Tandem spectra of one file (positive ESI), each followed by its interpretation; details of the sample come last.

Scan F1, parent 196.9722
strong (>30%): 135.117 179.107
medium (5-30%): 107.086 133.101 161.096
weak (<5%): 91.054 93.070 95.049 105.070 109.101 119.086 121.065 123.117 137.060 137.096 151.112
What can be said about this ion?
No confident match or formula. Retention time: 755 s.

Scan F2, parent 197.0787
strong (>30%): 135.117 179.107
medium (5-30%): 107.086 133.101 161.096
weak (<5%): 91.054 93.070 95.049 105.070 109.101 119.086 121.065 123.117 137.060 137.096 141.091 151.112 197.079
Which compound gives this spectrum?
Tentative composition C8H14NaO4+. Much of the strong signal is not assigned to this ion. Retention time: 763 s.

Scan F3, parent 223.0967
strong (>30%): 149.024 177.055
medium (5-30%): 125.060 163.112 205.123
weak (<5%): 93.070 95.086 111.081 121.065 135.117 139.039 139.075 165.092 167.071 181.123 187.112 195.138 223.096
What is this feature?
Tentatively Diethyl phthalate, CCOC(=O)c1ccccc1C(=O)OCC or a related isomer (C12H14O4, [M+H]+). Confidence 0.60. Retention time: 754 s.
Structure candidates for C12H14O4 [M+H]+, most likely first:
Diethyl phthalate, CCOC(=O)c1ccccc1C(=O)OCC: 0.23
other: 0.77
Peak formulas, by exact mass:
m/z 223.096 C12H15O4+ (precursor)
m/z 177.055 C10H9O3+ (loss of C2H6O)
m/z 149.024 C8H5O3+ (loss of C4H10O)
m/z 125.060 C7H9O2+ (loss of C5H6O2)
m/z 121.065 C8H9O+ (loss of C4H6O3)
m/z 111.081 C7H11O+ (loss of C5H4O3)

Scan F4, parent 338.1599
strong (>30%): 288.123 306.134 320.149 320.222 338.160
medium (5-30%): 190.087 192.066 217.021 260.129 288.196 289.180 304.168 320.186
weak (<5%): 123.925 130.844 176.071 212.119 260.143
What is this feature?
C17H24NO6+; most likely C17H23NO6 as [M+H]+. No structure assigned. Confidence 0.84. Retention time: 770 s.
Peak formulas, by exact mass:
m/z 338.160 C17H24NO6+ (precursor)
m/z 320.149 C17H22NO5+ (loss of H2O)
m/z 306.134 C16H20NO5+ (loss of CH4O)
m/z 288.123 C16H18NO4+ (loss of CH6O2)
m/z 260.129 C15H18NO3+ (loss of C2H6O3)
m/z 192.066 C10H10NO3+ (loss of C7H14O3)
m/z 190.087 C11H12NO2+ (loss of C6H12O4)
m/z 176.071 C10H10NO2+ (loss of C7H14O4)

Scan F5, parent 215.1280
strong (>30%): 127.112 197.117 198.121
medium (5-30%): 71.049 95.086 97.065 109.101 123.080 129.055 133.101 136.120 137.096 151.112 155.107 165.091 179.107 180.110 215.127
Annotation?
C11H19O4+; most likely C11H18O4 as [M+H]+. No structure assigned. Confidence 0.95. Retention time: 758 s.
Peak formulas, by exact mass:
m/z 215.127 C11H19O4+ (precursor)
m/z 197.117 C11H17O3+ (loss of H2O)
m/z 179.107 C11H15O2+ (loss of 2 H2O)
m/z 165.091 C10H13O2+ (loss of CH6O2)
m/z 155.107 C9H15O2+ (loss of C2H4O2)
m/z 151.112 C10H15O+ (loss of CH2O2 + H2O)
m/z 137.096 C9H13O+ (loss of C2H6O3)
m/z 133.101 C10H13+ (loss of CH6O4)
m/z 129.055 C6H9O3+ (loss of C5H10O)
m/z 127.112 C8H15O+ (loss of C3H4O3)
m/z 123.080 C8H11O+ (loss of C3H8O3)
m/z 109.101 C8H13+ (loss of C3H6O4)
m/z 97.065 C6H9O+ (loss of C5H10O3)
m/z 95.086 C7H11+ (loss of C4H8O4)
m/z 71.049 C4H7O+ (loss of C7H12O3)

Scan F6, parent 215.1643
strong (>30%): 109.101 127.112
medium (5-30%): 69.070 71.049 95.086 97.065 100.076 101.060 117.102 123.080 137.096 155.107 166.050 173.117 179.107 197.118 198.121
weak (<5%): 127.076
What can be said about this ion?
C12H23O3+; most likely C12H22O3 as [M+H]+. No structure assigned. Confidence 0.89. Retention time: 737 s.
Peak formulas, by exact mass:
m/z 173.117 C9H17O3+ (loss of C3H6)
m/z 155.107 C9H15O2+ (loss of C3H8O)
m/z 137.096 C9H13O+ (loss of C3H10O2)
m/z 127.112 C8H15O+ (loss of C4H8O2)
m/z 127.076 C7H11O2+ (loss of C5H12O)
m/z 109.101 C8H13+ (loss of C4H10O3)
m/z 101.060 C5H9O2+ (loss of C7H14O)
m/z 97.065 C6H9O+ (loss of C6H14O2)
m/z 95.086 C7H11+ (loss of C5H12O3)
m/z 71.049 C4H7O+ (loss of C8H16O2)
m/z 69.070 C5H9+ (loss of C7H14O3)

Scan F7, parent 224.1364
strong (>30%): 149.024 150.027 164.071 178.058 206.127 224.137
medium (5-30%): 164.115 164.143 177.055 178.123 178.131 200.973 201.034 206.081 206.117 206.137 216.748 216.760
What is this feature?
The ion is C13H19O3+. The selected precursor is its M+1 isotope peak. Retention time: 770 s.

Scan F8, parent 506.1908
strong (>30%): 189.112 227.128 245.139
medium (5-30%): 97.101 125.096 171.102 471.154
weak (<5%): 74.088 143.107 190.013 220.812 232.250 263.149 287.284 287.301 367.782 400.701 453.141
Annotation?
Tentatively the lipid SQMG 9:1;O2 (C18H32O13S, [M+NH4]+). Confidence 0.56. Retention time: 772 s.
Peak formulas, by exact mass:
m/z 471.154 C18H31O12S+ (loss of H2O + NH3)
m/z 245.139 C12H21O5+
m/z 227.128 C12H19O4+
m/z 189.112 C9H17O4+
m/z 171.102 C9H15O3+
m/z 125.096 C8H13O+
m/z 97.101 C7H13+

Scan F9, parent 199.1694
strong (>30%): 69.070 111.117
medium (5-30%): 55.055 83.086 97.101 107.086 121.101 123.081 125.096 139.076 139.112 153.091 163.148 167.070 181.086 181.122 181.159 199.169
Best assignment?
C12H23O2+; most likely C12H22O2 as [M+H]+. No structure assigned. Confidence 0.87. Retention time: 770 s.
Structure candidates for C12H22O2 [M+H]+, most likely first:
5-Dodecanolide, CCCCCCCC1CCCC(=O)O1: 0.16
[(Z)-oct-4-enyl] 2-methylpropanoate, CCCC=CCCCOC(=O)C(C)C: 0.05
[(E)-oct-3-enyl] butanoate, CCCCC=CCCOC(=O)CCC: 0.04
other: 0.75
Peak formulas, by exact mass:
m/z 199.169 C12H23O2+ (precursor)
m/z 181.159 C12H21O+ (loss of H2O)
m/z 163.148 C12H19+ (loss of 2 H2O)
m/z 139.112 C9H15O+ (loss of C3H8O)
m/z 125.096 C8H13O+ (loss of C4H10O)
m/z 111.117 C8H15+ (loss of C4H8O2)
m/z 107.086 C8H11+ (loss of C4H12O2)
m/z 97.101 C7H13+ (loss of C5H10O2)
m/z 83.086 C6H11+ (loss of C6H12O2)
m/z 69.070 C5H9+ (loss of C7H14O2)
m/z 55.055 C4H7+ (loss of C8H16O2)

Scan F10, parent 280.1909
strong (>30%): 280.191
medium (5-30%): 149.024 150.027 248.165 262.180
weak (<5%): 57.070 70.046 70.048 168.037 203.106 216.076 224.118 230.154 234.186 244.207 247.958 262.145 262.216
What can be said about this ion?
Tentative composition C16H26NO3+. Confidence 0.58. Retention time: 758 s.
Peak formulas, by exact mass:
m/z 280.191 C16H26NO3+ (precursor)
m/z 262.180 C16H24NO2+ (loss of H2O)
m/z 248.165 C15H22NO2+ (loss of CH4O)
m/z 234.186 C15H24NO+ (loss of CH2O2)
m/z 230.154 C15H20NO+ (loss of CH6O2)
m/z 149.024 C8H5O3+ (loss of C8H21N)
m/z 57.070 C4H9+

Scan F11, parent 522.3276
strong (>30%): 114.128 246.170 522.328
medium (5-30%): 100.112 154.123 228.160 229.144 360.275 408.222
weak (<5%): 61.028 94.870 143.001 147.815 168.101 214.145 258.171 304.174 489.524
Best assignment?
Tentative composition C25H48NO10+. Confidence 0.58. Retention time: 754 s.
Peak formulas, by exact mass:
m/z 522.328 C25H48NO10+ (precursor)
m/z 360.275 C19H38NO5+ (loss of C6H10O5)
m/z 246.170 C12H24NO4+
m/z 229.144 C12H21O4+
m/z 228.160 C12H22NO3+
m/z 154.123 C9H16NO+
m/z 114.128 C7H16N+
m/z 100.112 C6H14N+

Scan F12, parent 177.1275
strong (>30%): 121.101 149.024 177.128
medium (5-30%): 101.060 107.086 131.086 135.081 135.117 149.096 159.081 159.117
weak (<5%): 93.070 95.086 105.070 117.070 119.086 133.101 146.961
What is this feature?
The ion is C12H17O+. Retention time: 743 s.

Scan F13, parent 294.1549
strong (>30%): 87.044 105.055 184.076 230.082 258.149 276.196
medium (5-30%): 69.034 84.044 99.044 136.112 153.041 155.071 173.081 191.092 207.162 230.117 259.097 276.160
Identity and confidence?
By mass alone: 173.081 C8H13O4+, 105.055 C4H9O3+, 99.044 C5H7O2+, 87.044 C4H7O2+, 84.044 C4H6NO+, 69.034 C4H5O+. Retention time: 764 s.

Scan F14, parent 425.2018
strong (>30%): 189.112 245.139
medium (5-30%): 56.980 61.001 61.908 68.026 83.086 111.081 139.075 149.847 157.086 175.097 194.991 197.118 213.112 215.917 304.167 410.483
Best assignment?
Tentatively the lipid MGMG 9:1;O2 (C18H32O11, [M+H]+). Confidence 0.62. Retention time: 755 s.
Peak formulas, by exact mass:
m/z 245.139 C12H21O5+ (loss of C6H12O6)
m/z 213.112 C11H17O4+
m/z 197.118 C11H17O3+
m/z 189.112 C9H17O4+
m/z 175.097 C8H15O4+
m/z 157.086 C8H13O3+
m/z 139.075 C8H11O2+
m/z 111.081 C7H11O+
m/z 83.086 C6H11+

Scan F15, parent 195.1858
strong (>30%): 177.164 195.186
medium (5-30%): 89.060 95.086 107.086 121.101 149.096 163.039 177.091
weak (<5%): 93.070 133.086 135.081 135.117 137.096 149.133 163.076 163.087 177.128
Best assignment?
By mass alone: 149.133 C11H17+, 135.117 C10H15+, 107.086 C8H11+, 95.086 C7H11+, 93.070 C7H9+. Retention time: 753 s.

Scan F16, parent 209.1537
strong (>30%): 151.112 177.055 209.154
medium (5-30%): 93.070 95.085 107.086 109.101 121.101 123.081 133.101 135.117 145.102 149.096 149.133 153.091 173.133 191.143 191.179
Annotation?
The ion is C13H21O2+. Confidence 1.00. Retention time: 747 s.
Peak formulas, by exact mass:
m/z 209.154 C13H21O2+ (precursor)
m/z 191.143 C13H19O+ (loss of H2O)
m/z 173.133 C13H17+ (loss of 2 H2O)
m/z 153.091 C9H13O2+ (loss of C4H8)
m/z 151.112 C10H15O+ (loss of C3H6O)
m/z 149.133 C11H17+ (loss of C2H4O2)
m/z 149.096 C10H13O+ (loss of C3H8O)
m/z 145.102 C11H13+ (loss of C2H8O2)
m/z 135.117 C10H15+ (loss of C3H6O2)
m/z 133.101 C10H13+ (loss of C3H8O2)
m/z 123.081 C8H11O+ (loss of C5H10O)
m/z 109.101 C8H13+ (loss of C5H8O2)
m/z 107.086 C8H11+ (loss of C5H10O2)
m/z 95.085 C7H11+ (loss of C6H10O2)
m/z 93.070 C7H9+ (loss of C6H12O2)

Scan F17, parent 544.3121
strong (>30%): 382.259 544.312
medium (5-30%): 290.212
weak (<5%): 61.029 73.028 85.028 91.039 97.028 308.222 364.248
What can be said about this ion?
Tentative composition C27H46NO10+. Confidence 0.68. Retention time: 750 s.
Peak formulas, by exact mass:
m/z 544.312 C27H46NO10+ (precursor)
m/z 382.259 C21H36NO5+ (loss of C6H10O5)
m/z 290.212 C18H28NO2+

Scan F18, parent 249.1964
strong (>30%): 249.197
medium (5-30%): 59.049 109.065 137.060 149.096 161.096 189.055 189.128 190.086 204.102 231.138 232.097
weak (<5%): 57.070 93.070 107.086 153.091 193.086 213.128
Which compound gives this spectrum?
By mass alone: 149.096 C10H13O+, 109.065 C7H9O+, 107.086 C8H11+, 93.070 C7H9+, 59.049 C3H7O+, 57.070 C4H9+. Retention time: 764 s.

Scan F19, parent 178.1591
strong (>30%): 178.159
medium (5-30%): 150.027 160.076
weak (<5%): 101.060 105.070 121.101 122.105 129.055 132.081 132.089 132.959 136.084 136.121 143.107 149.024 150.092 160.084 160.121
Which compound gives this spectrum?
Tentative composition C12H20N+. The call may need more than this one scan. Retention time: 738 s.

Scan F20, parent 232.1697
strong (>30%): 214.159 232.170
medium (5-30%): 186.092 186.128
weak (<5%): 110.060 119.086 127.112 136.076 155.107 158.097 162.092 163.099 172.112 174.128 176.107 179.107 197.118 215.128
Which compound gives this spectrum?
C15H22NO+; most likely C15H21NO as [M+H]+. No structure assigned. Confidence 0.88. Retention time: 744 s.
Peak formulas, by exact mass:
m/z 232.170 C15H22NO+ (precursor)
m/z 214.159 C15H20N+ (loss of H2O)
m/z 186.128 C13H16N+ (loss of C2H6O)
m/z 176.107 C11H14NO+ (loss of C4H8)
m/z 174.128 C12H16N+ (loss of C3H6O)
m/z 172.112 C12H14N+ (loss of C3H8O)
m/z 162.092 C10H12NO+ (loss of C5H10)
m/z 158.097 C11H12N+ (loss of C4H10O)
m/z 136.076 C8H10NO+ (loss of C7H12)
m/z 127.112 C8H15O+ (loss of C7H7N)
m/z 119.086 C9H11+ (loss of C6H11NO)
m/z 110.060 C6H8NO+ (loss of C9H14)

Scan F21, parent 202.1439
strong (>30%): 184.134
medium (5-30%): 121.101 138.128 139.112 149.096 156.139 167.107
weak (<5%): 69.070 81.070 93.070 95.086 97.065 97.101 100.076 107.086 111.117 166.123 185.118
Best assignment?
Tentatively 10-amino-10-oxodecanoic acid, NC(=O)CCCCCCCCC(=O)O (C10H19NO3, [M+H]+). Class: Fatty Acyls. Confidence 0.62. Retention time: 757 s.
Structure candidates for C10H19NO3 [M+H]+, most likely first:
10-amino-10-oxodecanoic acid, NC(=O)CCCCCCCCC(=O)O: 0.62
8-amino-3,6-dimethyl-8-oxooctanoic acid, CC(CCC(C)CC(=O)O)CC(N)=O: 0.08
other: 0.30
Peak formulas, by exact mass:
m/z 185.118 C10H17O3+ (loss of NH3)
m/z 184.134 C10H18NO2+ (loss of H2O)
m/z 167.107 C10H15O2+ (loss of H2O + NH3)
m/z 156.139 C9H18NO+ (loss of CH2O2)
m/z 149.096 C10H13O+ (loss of 2 H2O + NH3)
m/z 139.112 C9H15O+ (loss of CH5NO2)
m/z 138.128 C9H16N+ (loss of CH2O2 + H2O)
m/z 97.101 C7H13+ (loss of C3H7NO3)

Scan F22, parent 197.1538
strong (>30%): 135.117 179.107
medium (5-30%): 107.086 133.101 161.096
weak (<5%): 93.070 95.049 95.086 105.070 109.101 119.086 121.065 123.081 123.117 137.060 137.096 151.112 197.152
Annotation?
The ion is C12H21O2+. Retention time: 749 s.

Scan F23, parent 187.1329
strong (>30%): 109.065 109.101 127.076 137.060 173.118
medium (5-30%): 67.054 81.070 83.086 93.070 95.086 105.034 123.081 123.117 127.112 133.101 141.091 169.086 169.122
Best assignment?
C10H19O3+; most likely C10H18O3 as [M+H]+. No structure assigned. Confidence 0.95. Retention time: 737 s.
Peak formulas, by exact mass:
m/z 173.118 C9H17O3+ (loss of CH2)
m/z 169.122 C10H17O2+ (loss of H2O)
m/z 141.091 C8H13O2+ (loss of C2H6O)
m/z 133.101 C10H13+ (loss of 3 H2O)
m/z 127.112 C8H15O+ (loss of C2H4O2)
m/z 127.076 C7H11O2+ (loss of C3H8O)
m/z 123.117 C9H15+ (loss of CH2O2 + H2O)
m/z 123.081 C8H11O+ (loss of C2H8O2)
m/z 109.101 C8H13+ (loss of C2H6O3)
m/z 109.065 C7H9O+ (loss of C3H10O2)
m/z 95.086 C7H11+ (loss of C3H8O3)
m/z 93.070 C7H9+ (loss of C3H10O3)
m/z 83.086 C6H11+ (loss of C4H8O3)
m/z 81.070 C6H9+ (loss of C4H10O3)
m/z 67.054 C5H7+ (loss of C5H12O3)

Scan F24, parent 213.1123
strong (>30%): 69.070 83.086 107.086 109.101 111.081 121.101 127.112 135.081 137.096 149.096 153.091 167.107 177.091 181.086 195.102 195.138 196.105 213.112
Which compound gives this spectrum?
C11H17O4+; most likely C11H16O4 as [M+H]+. No structure assigned. Confidence 0.85. Retention time: 773 s.
Peak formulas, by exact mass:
m/z 213.112 C11H17O4+ (precursor)
m/z 195.102 C11H15O3+ (loss of H2O)
m/z 181.086 C10H13O3+ (loss of CH4O)
m/z 177.091 C11H13O2+ (loss of 2 H2O)
m/z 167.107 C10H15O2+ (loss of CH2O2)
m/z 153.091 C9H13O2+ (loss of C2H4O2)
m/z 149.096 C10H13O+ (loss of CH2O2 + H2O)
m/z 137.096 C9H13O+ (loss of C2H4O3)
m/z 135.081 C9H11O+ (loss of C2H6O3)
m/z 127.112 C8H15O+ (loss of C3H2O3)
m/z 111.081 C7H11O+ (loss of C4H6O3)
m/z 109.101 C8H13+ (loss of C3H4O4)
m/z 107.086 C8H11+ (loss of C3H6O4)
m/z 83.086 C6H11+ (loss of C5H6O4)
m/z 69.070 C5H9+ (loss of C6H8O4)

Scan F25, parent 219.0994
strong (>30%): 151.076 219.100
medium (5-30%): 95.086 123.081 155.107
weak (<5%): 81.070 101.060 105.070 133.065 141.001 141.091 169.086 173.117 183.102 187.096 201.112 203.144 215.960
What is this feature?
C11H16NaO3+; most likely C11H16O3 as [M+Na]+. No structure assigned. Another ion of the same compound would help confirm this. Confidence 0.71. Retention time: 751 s.
Peak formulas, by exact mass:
m/z 219.100 C11H16NaO3+ (precursor)
m/z 183.102 C10H15O3+ (loss of CHNa)
m/z 169.086 C9H13O3+ (loss of C2H3Na)
m/z 155.107 C9H15O2+ (loss of C2HNaO)
m/z 151.076 C9H11O2+ (loss of C2H5NaO)
m/z 141.091 C8H13O2+ (loss of C3H3NaO)
m/z 133.065 C9H9O+ (loss of C2H7NaO2)
m/z 123.081 C8H11O+ (loss of C3H5NaO2)
m/z 105.070 C8H9+ (loss of C3H7NaO3)
m/z 101.060 C5H9O2+ (loss of C6H7NaO)
m/z 95.086 C7H11+ (loss of C4H5NaO3)
m/z 81.070 C6H9+ (loss of C5H7NaO3)

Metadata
Listed for the study as a whole: Synechococcus, environmental samples
Instrument: Q Exactive HF
Preparation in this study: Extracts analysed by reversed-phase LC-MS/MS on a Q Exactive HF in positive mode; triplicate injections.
This injection: material: algae extract; method: positive mode LC-MS/MS, Q Exactive HF
Project: DOM Interlab-LCMS 2021 - Lab24
